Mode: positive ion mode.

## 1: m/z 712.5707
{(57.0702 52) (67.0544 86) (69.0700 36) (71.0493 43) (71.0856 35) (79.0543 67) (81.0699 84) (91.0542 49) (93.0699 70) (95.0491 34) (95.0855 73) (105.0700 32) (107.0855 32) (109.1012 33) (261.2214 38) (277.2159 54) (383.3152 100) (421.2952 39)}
Formula candidates: C41H78NO8+ (92% of fragment height). The first would be C41H77NO8 as [M+H]+. Under C41H78NO8+: assigned ions: 383.3152 C23H43O4+, 81.0699 C6H9+, 67.0544 C5H7+. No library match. tR 4.1 min.

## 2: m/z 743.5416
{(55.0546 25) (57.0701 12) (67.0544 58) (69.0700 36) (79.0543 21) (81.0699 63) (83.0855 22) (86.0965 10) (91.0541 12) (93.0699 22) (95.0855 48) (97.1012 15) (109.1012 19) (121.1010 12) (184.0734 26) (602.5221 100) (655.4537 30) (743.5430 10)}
Precursor loses C2H8NO4P to 602.5221. Ion formula C41H77NO8P+; adduct and structure open. Class: Glycerophospholipids. The selected precursor is its M+1 isotope peak. Confidence 0.98. tR 4.2 min.

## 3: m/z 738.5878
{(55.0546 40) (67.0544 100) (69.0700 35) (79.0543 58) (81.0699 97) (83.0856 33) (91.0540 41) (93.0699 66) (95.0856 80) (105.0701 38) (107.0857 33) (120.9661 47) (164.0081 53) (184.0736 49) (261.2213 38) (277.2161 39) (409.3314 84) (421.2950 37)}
Small ions: 95.0856 C7H11+, 81.0699 C6H9+, 67.0544 C5H7+. Formula candidates: C43H80NO8+ (90% of fragment height). The first would be C43H79NO8 as [M+H]+. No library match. tR 4.2 min.

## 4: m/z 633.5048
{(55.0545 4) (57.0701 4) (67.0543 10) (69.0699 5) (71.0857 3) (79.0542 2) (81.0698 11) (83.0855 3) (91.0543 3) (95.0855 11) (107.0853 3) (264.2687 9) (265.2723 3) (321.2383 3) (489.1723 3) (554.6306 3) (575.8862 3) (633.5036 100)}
Formula candidates: C34H69N2O8+ (79% of fragment height). Under C34H69N2O8+: main product ions: 264.2687 C18H34N+, 95.0855 C7H11+, 81.0698 C6H9+, 69.0699 C5H9+, 67.0543 C5H7+, 57.0701 C4H9+. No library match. tR 4.2 min.

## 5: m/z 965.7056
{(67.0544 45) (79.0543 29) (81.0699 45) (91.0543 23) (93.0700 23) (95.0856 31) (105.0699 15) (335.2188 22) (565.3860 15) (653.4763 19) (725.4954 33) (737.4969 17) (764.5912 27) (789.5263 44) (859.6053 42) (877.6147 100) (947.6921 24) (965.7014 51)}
Small ions: 95.0856 C7H11+, 81.0699 C6H9+, 67.0544 C5H7+. Formula: undetermined. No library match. tR 4.4 min.

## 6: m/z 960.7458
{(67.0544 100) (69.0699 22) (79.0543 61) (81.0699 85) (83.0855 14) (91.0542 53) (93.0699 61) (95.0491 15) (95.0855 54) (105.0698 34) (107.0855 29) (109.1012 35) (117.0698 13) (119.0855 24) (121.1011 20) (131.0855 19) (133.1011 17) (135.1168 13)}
Small ions: 81.0699 C6H9+, 79.0543 C6H7+, 67.0544 C5H7+. Formula: undetermined. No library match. tR 4.4 min.

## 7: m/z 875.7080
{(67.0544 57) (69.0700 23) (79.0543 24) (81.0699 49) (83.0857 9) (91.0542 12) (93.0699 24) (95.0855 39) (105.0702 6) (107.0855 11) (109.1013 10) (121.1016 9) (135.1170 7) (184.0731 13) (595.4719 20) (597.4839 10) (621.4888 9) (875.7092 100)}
Small ions: 95.0855 C7H11+, 81.0699 C6H9+, 67.0544 C5H7+. Formula: undetermined. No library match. tR 4.4 min.

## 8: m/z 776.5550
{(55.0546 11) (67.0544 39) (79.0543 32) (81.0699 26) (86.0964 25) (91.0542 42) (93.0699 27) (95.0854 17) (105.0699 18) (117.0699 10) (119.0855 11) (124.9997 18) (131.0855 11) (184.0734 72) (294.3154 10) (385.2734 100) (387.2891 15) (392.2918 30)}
Fragment formulas: 385.2734 C25H37O3+, 184.0734 C5H15NO4P+, 91.0542 C7H7+, 67.0544 C5H7+. Tentative composition C45H79NO7P+. Class: Glycerophospholipids. Confidence 0.85. tR 4.5 min.

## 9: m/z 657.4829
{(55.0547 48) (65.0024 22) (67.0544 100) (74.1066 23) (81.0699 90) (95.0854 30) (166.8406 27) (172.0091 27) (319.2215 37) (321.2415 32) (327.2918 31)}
Small ions: 81.0699 C6H9+, 67.0544 C5H7+, 55.0547 C4H7+. Formula candidates: C39H65N2O6+ (78% of fragment height). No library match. tR 4.5 min.

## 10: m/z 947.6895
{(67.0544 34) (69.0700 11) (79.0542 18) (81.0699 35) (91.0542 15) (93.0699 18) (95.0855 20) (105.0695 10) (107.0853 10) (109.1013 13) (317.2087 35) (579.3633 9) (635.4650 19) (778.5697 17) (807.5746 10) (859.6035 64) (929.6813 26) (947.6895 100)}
Precursor loses H2O to 929.6813. Small ions: 95.0855 C7H11+, 81.0699 C6H9+, 67.0544 C5H7+. Formula: undetermined. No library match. tR 4.6 min.

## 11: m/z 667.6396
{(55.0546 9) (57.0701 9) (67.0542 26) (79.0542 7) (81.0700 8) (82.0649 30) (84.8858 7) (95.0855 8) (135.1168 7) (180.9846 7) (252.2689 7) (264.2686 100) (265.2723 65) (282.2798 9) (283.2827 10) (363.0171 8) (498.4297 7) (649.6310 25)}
Precursor loses H2O to 649.6310. Small ions: 82.0649 C5H8N+, 67.0542 C5H7+, 55.0546 C4H7+. Formula: undetermined. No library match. tR 4.6 min.

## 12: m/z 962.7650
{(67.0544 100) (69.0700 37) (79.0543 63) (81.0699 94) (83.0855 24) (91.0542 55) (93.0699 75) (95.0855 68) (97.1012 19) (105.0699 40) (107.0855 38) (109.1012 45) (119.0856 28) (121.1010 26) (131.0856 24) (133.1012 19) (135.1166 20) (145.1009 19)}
Small ions: 93.0699 C7H9+, 81.0699 C6H9+, 67.0544 C5H7+. Formula: undetermined. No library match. tR 4.6 min.

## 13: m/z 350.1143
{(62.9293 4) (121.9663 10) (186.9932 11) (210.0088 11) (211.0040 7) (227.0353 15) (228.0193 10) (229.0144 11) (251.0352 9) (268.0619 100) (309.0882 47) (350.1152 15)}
Formula candidates: C14H21N3NaO4S+ (79% of fragment height). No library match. tR 4.7 min.

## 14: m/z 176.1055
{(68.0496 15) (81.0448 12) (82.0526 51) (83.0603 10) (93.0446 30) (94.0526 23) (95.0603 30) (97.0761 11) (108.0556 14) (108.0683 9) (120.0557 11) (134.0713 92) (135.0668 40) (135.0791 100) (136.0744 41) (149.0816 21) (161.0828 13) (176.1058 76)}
Small ions: 135.0668 C6H7N4+, 134.0713 C7H8N3+, 68.0496 C4H6N+. Formula: undetermined. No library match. tR 4.7 min.

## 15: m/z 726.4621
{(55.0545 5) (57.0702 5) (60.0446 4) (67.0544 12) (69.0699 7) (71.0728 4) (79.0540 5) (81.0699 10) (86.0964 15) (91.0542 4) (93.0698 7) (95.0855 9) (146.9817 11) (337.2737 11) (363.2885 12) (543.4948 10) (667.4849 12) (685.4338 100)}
Small ions: 86.0964 C5H12N+, 81.0699 C6H9+, 67.0544 C5H7+. Formula: undetermined. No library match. tR 4.7 min.

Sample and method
Organism or sample type: Mus musculus
MS platform: Q Exactive
Study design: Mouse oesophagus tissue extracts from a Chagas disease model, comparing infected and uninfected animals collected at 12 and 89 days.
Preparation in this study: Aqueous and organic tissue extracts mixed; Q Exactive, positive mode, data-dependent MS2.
Material: oesophagus tissue
Method: Q Exactive, positive mode, ddMS2
Extract: aqueous and organic extracts mixed
Data set: Mice GIMap Oesophagus Positive
